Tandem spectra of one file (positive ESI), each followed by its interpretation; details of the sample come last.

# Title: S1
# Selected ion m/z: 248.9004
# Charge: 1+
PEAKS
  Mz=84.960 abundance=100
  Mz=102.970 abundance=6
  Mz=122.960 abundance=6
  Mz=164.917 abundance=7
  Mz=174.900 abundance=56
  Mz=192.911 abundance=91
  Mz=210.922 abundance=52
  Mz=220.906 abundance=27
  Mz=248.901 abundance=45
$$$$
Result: Likely inorganic or metal-containing ion. Confidence 0.80. It comes off at 0.1 min.

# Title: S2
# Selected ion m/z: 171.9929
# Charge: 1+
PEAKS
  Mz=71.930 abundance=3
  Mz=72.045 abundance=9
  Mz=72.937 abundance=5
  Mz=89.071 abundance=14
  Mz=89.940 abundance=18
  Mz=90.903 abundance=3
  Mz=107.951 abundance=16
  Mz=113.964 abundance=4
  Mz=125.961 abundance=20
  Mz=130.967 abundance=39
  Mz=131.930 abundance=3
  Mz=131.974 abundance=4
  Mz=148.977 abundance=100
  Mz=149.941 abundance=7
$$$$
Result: Likely inorganic or metal-containing ion. Confidence 0.80. It comes off at 0.1 min.

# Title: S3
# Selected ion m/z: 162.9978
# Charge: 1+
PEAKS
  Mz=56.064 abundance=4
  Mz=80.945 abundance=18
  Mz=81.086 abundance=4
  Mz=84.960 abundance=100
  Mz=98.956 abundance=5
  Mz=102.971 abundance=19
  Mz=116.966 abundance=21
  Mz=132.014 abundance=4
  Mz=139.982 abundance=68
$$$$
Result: Likely inorganic or metal-containing ion. This scan alone may not settle the call. Confidence 0.78. It comes off at 0.1 min.

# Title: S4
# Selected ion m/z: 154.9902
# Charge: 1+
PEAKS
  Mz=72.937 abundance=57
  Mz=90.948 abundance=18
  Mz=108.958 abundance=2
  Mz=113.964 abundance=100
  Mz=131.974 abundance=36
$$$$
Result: Likely inorganic or metal-containing ion. Confidence 0.80. It comes off at 0.1 min.

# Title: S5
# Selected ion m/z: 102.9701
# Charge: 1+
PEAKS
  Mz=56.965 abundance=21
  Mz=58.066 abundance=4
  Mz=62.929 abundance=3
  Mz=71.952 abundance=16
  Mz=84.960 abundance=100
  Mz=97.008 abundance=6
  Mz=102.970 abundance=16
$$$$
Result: Likely inorganic or metal-containing ion. Confidence 0.80. It comes off at 0.2 min.

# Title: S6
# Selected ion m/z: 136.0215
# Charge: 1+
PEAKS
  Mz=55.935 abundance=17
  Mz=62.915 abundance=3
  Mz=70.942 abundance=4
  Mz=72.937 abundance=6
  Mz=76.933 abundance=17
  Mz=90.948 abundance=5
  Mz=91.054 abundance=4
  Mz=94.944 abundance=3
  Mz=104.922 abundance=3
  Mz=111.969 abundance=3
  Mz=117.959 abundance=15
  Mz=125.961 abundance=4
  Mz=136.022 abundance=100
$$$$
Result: Likely inorganic or metal-containing ion. Confidence 0.80. It comes off at 0.2 min.

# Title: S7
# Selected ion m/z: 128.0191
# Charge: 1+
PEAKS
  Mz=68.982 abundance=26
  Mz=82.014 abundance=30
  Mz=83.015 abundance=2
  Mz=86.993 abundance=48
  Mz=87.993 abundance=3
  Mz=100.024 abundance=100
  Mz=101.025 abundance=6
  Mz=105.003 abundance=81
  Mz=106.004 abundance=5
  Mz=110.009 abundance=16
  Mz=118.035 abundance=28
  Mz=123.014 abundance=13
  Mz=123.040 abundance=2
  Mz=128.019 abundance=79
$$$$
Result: Probably not a sample metabolite as such: magnesium adduct ion, MgC3H6NO3+. Confidence 0.73. It comes off at 0.2 min.

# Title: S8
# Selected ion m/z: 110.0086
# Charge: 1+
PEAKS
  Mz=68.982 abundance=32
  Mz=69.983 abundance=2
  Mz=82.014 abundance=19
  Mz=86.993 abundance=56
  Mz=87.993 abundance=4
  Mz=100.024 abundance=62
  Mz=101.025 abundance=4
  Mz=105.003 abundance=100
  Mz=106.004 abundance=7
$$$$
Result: Probably not a sample metabolite as such: magnesium adduct ion, MgC3H4NO2+. Confidence 0.96. It comes off at 0.2 min.

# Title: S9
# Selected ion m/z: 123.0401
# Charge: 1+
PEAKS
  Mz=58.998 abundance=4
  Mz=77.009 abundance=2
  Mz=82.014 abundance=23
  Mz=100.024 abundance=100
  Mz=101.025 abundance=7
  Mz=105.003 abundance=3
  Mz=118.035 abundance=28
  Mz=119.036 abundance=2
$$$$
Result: Probably not a sample metabolite as such: magnesium adduct ion, MgC4H7N2O+. Confidence 0.89. It comes off at 0.2 min.

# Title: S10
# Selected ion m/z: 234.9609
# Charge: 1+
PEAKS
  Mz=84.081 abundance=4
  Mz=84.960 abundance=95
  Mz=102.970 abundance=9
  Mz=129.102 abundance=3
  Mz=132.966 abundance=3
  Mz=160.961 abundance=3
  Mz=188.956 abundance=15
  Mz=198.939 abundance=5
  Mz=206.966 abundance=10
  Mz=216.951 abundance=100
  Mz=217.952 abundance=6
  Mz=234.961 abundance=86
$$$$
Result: Likely inorganic or metal-containing ion. Confidence 0.80. It comes off at 0.2 min.

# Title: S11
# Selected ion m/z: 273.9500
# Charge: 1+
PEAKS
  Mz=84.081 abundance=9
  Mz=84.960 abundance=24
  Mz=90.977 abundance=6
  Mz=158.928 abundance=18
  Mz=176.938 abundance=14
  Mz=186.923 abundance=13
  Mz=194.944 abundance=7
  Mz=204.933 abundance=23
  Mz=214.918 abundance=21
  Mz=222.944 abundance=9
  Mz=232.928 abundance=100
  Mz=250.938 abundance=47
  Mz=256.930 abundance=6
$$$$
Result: Likely inorganic or metal-containing ion. Confidence 0.80. It comes off at 0.2 min.

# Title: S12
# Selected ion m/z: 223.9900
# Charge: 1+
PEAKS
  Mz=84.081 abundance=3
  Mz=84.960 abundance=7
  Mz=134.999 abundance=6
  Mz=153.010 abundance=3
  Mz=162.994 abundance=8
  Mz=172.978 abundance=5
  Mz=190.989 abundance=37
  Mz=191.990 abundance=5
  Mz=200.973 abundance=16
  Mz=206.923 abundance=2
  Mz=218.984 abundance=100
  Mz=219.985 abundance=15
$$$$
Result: Likely metal adduct ion. Confidence 0.58. It comes off at 0.2 min.

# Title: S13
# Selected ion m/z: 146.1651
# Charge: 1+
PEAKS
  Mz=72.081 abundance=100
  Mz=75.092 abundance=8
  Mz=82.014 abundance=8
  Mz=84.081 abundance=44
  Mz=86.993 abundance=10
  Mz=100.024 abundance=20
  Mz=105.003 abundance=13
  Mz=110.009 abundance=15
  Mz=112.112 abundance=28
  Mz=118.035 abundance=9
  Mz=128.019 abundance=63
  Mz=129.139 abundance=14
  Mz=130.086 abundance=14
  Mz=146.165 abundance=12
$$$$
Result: [M+H]+ of C7H19N3: spermidine, NCCCCNCCCN. Much of the strong signal is not assigned to this ion. It comes off at 0.2 min.

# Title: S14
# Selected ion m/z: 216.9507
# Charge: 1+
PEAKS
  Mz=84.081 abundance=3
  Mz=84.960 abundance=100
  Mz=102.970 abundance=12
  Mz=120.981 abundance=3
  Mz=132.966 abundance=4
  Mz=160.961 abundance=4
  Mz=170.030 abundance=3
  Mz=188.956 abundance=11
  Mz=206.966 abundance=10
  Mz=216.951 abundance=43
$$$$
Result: Likely inorganic or metal-containing ion. Confidence 0.80. It comes off at 0.2 min.

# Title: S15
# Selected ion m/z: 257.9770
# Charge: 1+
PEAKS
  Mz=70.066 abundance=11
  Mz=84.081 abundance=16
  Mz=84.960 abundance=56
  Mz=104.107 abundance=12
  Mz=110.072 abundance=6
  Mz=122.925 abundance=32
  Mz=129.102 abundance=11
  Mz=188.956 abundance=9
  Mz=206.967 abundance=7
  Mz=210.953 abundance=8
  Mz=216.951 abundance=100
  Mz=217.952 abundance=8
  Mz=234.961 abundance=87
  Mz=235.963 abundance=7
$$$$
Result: Likely inorganic or metal-containing ion. Confidence 0.80. It comes off at 0.2 min.

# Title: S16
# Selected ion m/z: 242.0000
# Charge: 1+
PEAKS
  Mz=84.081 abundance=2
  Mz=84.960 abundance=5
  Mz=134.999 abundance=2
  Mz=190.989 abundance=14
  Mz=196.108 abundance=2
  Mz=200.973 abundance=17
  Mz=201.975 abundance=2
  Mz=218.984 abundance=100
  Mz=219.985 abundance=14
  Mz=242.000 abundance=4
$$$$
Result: Likely inorganic or metal-containing ion. Confidence 0.80. It comes off at 0.2 min.

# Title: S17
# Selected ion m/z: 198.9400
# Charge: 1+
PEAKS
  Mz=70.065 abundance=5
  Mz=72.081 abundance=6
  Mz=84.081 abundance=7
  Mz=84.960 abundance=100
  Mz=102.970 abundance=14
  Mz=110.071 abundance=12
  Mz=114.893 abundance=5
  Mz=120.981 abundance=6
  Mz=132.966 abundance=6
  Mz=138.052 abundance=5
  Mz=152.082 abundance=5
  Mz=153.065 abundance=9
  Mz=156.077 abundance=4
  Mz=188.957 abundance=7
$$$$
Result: Likely inorganic or metal-containing ion. This scan alone may not settle the call. Confidence 0.78. It comes off at 0.2 min.

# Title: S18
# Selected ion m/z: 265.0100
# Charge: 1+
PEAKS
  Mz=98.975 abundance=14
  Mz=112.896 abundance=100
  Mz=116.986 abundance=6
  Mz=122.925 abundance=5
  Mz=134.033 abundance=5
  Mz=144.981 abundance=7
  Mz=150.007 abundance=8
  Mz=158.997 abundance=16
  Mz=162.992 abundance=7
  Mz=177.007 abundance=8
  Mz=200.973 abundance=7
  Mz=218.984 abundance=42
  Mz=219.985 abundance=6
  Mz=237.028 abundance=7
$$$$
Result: Likely inorganic or metal-containing ion. This scan alone may not settle the call. Confidence 0.78. It comes off at 0.2 min.

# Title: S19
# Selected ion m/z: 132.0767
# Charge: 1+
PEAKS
  Mz=61.011 abundance=4
  Mz=70.065 abundance=3
  Mz=72.937 abundance=4
  Mz=82.014 abundance=4
  Mz=85.084 abundance=3
  Mz=86.097 abundance=4
  Mz=87.026 abundance=8
  Mz=87.055 abundance=4
  Mz=90.055 abundance=100 id=C3H8NO2+ loss of CH2N2
  Mz=100.024 abundance=20
  Mz=113.964 abundance=3
  Mz=114.066 abundance=3
  Mz=118.035 abundance=6
  Mz=132.077 abundance=54 id=precursor
$$$$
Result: Tentatively Creatine, CN(CC(=O)O)C(=N)N (C4H9N3O2, [M+H]+). Likely class: Carboxylic acids and derivatives. This scan alone may not settle the call. Confidence 0.55. It comes off at 0.3 min.
Chance of each structure for C4H9N3O2 [M+H]+: Creatine, CN(CC(=O)O)C(=N)N 55%; 2-carbamimidamidopropanoic acid, CC(NC(=N)N)C(=O)O 3%; other 42%

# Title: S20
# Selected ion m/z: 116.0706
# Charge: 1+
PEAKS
  Mz=56.965 abundance=10
  Mz=70.065 abundance=100 id=C4H8N+ pyrrolinium (proline/pyrrolidine immonium)
  Mz=71.069 abundance=2
  Mz=74.024 abundance=2
  Mz=84.960 abundance=21
  Mz=102.022 abundance=5
  Mz=102.970 abundance=4
  Mz=116.071 abundance=25 id=precursor
$$$$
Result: Likely Proline, O=C(O)C1CCCN1 (C5H9NO2, [M+H]+). Likely class: Carboxylic acids and derivatives. This scan alone may not settle the call. Confidence 0.87. It comes off at 0.3 min.
Chance of each structure for C5H9NO2 [M+H]+: Proline, O=C(O)C1CCCN1 87%; other 13%

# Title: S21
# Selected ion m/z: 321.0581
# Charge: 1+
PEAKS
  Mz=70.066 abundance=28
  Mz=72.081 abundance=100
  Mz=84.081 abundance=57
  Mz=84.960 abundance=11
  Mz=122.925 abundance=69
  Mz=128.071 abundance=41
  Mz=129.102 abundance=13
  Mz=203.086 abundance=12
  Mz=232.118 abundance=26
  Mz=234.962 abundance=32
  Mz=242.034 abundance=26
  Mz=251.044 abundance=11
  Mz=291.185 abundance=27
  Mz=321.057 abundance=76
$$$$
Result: By mass alone: 129.102 C6H13N2O+, 128.071 C6H10NO2+, 84.081 C5H10N+, 72.081 C4H10N+, 70.066 C4H8N+. It comes off at 0.3 min.

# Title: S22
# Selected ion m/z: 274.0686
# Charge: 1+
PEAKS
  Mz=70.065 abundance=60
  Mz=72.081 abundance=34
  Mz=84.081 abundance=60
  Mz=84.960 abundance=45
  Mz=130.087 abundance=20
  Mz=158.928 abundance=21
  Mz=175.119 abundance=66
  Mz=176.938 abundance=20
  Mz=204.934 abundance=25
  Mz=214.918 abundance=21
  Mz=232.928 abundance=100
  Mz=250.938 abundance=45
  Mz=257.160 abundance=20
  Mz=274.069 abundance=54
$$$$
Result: By mass alone: 130.087 C6H12NO2+, 84.081 C5H10N+, 72.081 C4H10N+, 70.065 C4H8N+. It comes off at 0.3 min.

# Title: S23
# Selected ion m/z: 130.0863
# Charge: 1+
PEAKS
  Mz=56.050 abundance=3
  Mz=56.965 abundance=6
  Mz=70.065 abundance=27 id=C4H8N+ loss of C2H4O2
  Mz=70.980 abundance=3
  Mz=84.045 abundance=100 id=C4H6NO+ loss of C2H6O
  Mz=84.081 abundance=90 id=C5H10N+ loss of CH2O2
  Mz=85.084 abundance=3
  Mz=88.953 abundance=4
  Mz=88.990 abundance=4
  Mz=102.022 abundance=10
  Mz=107.001 abundance=9
  Mz=112.112 abundance=20
  Mz=120.032 abundance=3
  Mz=130.086 abundance=40 id=precursor
$$$$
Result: Tentatively Pipecolic acid, O=C(O)C1CCCCN1 (C6H11NO2, [M+H]+). Likely class: Carboxylic acids and derivatives. This scan alone may not settle the call. Confidence 0.57. It comes off at 0.3 min.
Chance of each structure for C6H11NO2 [M+H]+: Pipecolic acid, O=C(O)C1CCCCN1 57%; other 43%

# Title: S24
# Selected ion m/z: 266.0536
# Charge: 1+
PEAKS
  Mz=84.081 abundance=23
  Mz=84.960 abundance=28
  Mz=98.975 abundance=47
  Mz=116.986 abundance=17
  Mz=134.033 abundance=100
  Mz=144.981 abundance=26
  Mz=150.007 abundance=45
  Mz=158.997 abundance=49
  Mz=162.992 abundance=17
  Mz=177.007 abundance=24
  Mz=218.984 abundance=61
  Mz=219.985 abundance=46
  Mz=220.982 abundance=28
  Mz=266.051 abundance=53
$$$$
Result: By mass alone: 84.081 C5H10N+. It comes off at 0.3 min.

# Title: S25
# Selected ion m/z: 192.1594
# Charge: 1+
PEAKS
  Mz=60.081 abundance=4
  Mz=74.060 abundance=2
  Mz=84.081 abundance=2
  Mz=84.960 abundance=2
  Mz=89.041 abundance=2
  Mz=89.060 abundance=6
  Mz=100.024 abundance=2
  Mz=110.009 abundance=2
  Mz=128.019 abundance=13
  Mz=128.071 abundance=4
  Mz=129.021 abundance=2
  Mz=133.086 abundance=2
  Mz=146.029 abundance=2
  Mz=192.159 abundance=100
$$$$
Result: Ion formula probably C9H22NO3+. It comes off at 0.3 min.

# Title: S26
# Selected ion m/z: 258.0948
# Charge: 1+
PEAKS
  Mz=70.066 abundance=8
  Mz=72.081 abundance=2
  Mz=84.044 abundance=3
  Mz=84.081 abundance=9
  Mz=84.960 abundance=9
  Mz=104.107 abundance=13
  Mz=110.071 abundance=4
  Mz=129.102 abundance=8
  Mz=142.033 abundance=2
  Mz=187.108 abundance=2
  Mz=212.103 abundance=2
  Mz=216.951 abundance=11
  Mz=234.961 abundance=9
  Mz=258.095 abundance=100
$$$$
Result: Ion formula probably C9H17NNaO6+. Another ion of the same compound would help confirm this. It comes off at 0.3 min.

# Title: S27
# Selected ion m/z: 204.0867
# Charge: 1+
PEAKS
  Mz=60.045 abundance=13 id=C2H6NO+
  Mz=72.081 abundance=12 id=C4H10N+
  Mz=84.045 abundance=67 id=C4H6NO+
  Mz=84.081 abundance=31 id=C5H10N+
  Mz=85.029 abundance=34 id=C4H5O2+
  Mz=96.044 abundance=11 id=C5H6NO+
  Mz=98.060 abundance=11 id=C5H8NO+
  Mz=116.071 abundance=8 id=C5H10NO2+ loss of C3H4O3
  Mz=126.055 abundance=100 id=C6H8NO2+ loss of C2H6O3
  Mz=129.102 abundance=15
  Mz=130.086 abundance=10 id=C6H12NO2+ loss of C2H2O3
  Mz=138.055 abundance=53 id=C7H8NO2+ loss of CH6O3
  Mz=144.066 abundance=33 id=C6H10NO3+ loss of C2H4O2
  Mz=186.065 abundance=21
$$$$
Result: Tentatively N-acetylglucosamine, CC(=O)NC1C(O)OC(CO)C(O)C1O (C8H15NO6, [M+H-H2O]+). Likely class: Organooxygen compounds. Confidence 0.54. It comes off at 0.3 min.
Chance of each structure: N-acetylglucosamine, CC(=O)NC1C(O)OC(CO)C(O)C1O as [M+H-H2O]+ 54%; N-Acetyl-glucopyranosylamine, CC(=O)NC1OC(CO)C(O)C(O)C1O as [M+H-H2O]+ 9%; CC1=NC2C(O1)OC(CO)C(O)C2O as [M+H]+ 3%; other 34%

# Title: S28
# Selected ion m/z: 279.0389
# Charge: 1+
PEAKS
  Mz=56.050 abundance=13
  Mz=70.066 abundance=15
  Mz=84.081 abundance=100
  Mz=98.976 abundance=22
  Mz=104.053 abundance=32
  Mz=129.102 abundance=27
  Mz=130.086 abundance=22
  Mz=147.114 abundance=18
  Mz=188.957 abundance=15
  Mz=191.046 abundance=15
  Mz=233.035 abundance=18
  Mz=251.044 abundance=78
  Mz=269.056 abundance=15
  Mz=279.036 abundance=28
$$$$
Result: Probably not a sample metabolite as such: calcium adduct ion, CaC8H15O8+. Confidence 0.55. It comes off at 0.3 min.

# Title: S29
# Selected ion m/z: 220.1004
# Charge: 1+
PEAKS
  Mz=56.050 abundance=21 id=C3H6N+
  Mz=61.011 abundance=14 id=C2H5S+
  Mz=72.081 abundance=21 id=C4H10N+
  Mz=73.011 abundance=11 id=C3H5S+
  Mz=74.060 abundance=36 id=C3H8NO+
  Mz=84.081 abundance=8 id=C5H10N+
  Mz=86.097 abundance=38 id=C5H12N+
  Mz=101.060 abundance=17 id=C5H9O2+
  Mz=104.053 abundance=15 id=C4H10NS+
  Mz=118.086 abundance=8 id=C5H12NO2+
  Mz=136.076 abundance=13 id=C8H10NO+ loss of CH8O2S
  Mz=154.086 abundance=10 id=C8H12NO2+ loss of CH6OS
  Mz=202.090 abundance=18 id=C9H16NO2S+ loss of H2O
  Mz=220.101 abundance=100 id=precursor
$$$$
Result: Ion C9H18NO3S+, likely [M+H]+ of C9H17NO3S; structure open. Likely class: Carboxylic acids and derivatives. Confidence 0.77. It comes off at 0.3 min.

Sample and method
Organism or sample type: Rattus norvegicus
MS platform: Q Exactive
Preparation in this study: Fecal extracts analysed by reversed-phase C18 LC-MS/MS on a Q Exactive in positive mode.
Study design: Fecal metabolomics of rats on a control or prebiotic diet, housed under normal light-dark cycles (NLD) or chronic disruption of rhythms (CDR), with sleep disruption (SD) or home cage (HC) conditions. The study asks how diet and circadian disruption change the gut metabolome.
This injection: setting: chronic disruption of rhythms; treatment: control diet; material: feces
Study: ONR Primary - Rat - fecal
Accession: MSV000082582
